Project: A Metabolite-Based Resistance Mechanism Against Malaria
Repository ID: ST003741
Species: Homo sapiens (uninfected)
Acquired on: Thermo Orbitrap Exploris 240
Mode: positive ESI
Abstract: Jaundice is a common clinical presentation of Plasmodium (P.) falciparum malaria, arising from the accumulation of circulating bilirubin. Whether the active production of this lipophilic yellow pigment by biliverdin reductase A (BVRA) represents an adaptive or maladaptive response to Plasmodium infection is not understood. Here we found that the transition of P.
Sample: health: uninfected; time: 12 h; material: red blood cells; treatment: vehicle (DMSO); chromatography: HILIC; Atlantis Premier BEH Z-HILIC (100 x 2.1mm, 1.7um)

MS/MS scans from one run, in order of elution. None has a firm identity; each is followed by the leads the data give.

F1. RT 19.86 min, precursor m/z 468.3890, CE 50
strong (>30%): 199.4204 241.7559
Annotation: Tentative composition C24H54NO7+. This scan alone may not settle the call. Some main peaks are unassigned, so the spectrum may be mixed.

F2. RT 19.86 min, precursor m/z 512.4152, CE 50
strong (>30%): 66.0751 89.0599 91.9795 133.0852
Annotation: Tentatively Dodecylheptaglycol, CCCCCCCCCCCCOCCOCCOCCOCCOCCOCCOCCO or a related isomer (C26H54O8, [M+NH4]+). Likely class: Organooxygen compounds. Confidence 0.51.
Assigned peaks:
  133.0852 C6H13O3+
  89.0599 C4H9O2+
Ranked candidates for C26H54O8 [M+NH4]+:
  Dodecylheptaglycol, CCCCCCCCCCCCOCCOCCOCCOCCOCCOCCOCCO, p=0.40
  CCCCCCOCCOCCOCCOCCOCCOCCOCCOCCCCCC, p=0.11
  CCCCCCCOCCOCCOCCOCCOCCOCCOCCOCCCCC, p=0.07
  something else, p=0.42

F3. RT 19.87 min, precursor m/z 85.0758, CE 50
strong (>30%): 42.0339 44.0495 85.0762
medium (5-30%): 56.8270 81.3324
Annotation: The ion is C4H9N2+. Confidence 0.98.
Assigned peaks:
  85.0762 C4H9N2+ precursor
  44.0495 C2H6N+ (C2H3N lost)
  42.0339 C2H4N+ (C2H5N lost)

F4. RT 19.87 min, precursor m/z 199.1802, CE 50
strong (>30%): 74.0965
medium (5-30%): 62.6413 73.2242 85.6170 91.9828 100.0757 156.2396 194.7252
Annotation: Likely formula C11H22N2O ([M+H]+, ion C11H23N2O+). Likely class: Organic carbonic acids and derivatives. Confidence 0.86.
Assigned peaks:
  100.0757 C5H10NO+ (C6H13N lost)
  74.0965 C4H12N+
Ranked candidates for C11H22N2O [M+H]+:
  3-cyclohexyl-1,1-diethylurea, CCN(CC)C(=O)NC1CCCCC1, p=0.38
  something else, p=0.62

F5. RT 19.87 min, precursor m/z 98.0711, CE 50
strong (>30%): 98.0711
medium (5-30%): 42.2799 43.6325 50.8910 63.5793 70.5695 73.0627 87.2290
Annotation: The ion is C4H8N3+. This scan alone may not settle the call.

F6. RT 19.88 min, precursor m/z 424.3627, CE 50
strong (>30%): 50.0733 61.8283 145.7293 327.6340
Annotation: Tentative composition C22H50NO6+. This scan alone may not settle the call. Some main peaks are unassigned, so the spectrum may be mixed.

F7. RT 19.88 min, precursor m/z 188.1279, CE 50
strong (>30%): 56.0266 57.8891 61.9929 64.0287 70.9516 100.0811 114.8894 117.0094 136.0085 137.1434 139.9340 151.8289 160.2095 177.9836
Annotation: The ion is C9H18NO3+. This scan alone may not settle the call. Some main peaks are unassigned, so the spectrum may be mixed.

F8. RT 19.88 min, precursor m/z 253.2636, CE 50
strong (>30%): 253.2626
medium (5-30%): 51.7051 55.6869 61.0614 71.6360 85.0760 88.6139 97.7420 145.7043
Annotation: Tentative composition C16H33N2+. This scan alone may not settle the call. Some main peaks are unassigned, so the spectrum may be mixed.

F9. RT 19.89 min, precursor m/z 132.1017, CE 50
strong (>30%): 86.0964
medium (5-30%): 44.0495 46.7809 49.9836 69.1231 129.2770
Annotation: Likely formula C6H13NO2 ([M+H]+, ion C6H14NO2+). Likely class: Carboxylic acids and derivatives. Confidence 0.87.
Assigned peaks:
  86.0964 C5H12N+ (CH2O2 lost)
  44.0495 C2H6N+ (C4H8O2 lost)
Ranked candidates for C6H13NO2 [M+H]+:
  Isoleucine, CCC(C)C(N)C(=O)O, p=0.30
  Leucine, CC(C)CC(N)C(=O)O, p=0.04
  something else, p=0.66

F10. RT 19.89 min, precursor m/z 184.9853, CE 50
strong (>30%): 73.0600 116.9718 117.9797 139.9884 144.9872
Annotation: Likely inorganic or metal-containing ion. Confidence 0.65.

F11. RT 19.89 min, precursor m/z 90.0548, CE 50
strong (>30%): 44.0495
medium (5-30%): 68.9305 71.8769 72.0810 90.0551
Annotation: Likely formula C3H7NO2 ([M+H]+, ion C3H8NO2+). Confidence 0.83.
Assigned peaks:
  90.0551 C3H8NO2+ precursor
  44.0495 C2H6N+ (CH2O2 lost)
Ranked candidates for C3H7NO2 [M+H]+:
  Sarcosine, CNCC(=O)O, p=0.34
  something else, p=0.66

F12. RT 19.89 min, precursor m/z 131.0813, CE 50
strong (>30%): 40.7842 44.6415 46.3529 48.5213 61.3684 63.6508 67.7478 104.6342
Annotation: The ion is C5H11N2O2+. This scan alone may not settle the call. Some main peaks are unassigned, so the spectrum may be mixed. The spectrum may be mixed.

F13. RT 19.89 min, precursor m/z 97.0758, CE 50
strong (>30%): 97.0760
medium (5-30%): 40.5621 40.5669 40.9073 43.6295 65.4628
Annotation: Tentative composition C5H9N2+. This scan alone may not settle the call.

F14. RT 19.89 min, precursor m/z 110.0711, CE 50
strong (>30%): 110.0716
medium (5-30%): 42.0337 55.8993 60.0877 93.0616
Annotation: Likely formula C5H7N3 ([M+H]+, ion C5H8N3+).

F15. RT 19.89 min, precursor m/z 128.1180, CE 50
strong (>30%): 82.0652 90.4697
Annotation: The ion is C6H14N3+. This scan alone may not settle the call. Confidence 0.96. The spectrum may be mixed.
Assigned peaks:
  82.0652 C5H8N+ (CH6N2 lost)

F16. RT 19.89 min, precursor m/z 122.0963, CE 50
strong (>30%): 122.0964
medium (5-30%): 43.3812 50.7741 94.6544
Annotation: Tentative composition C8H12N+. This ion alone may not settle the call.
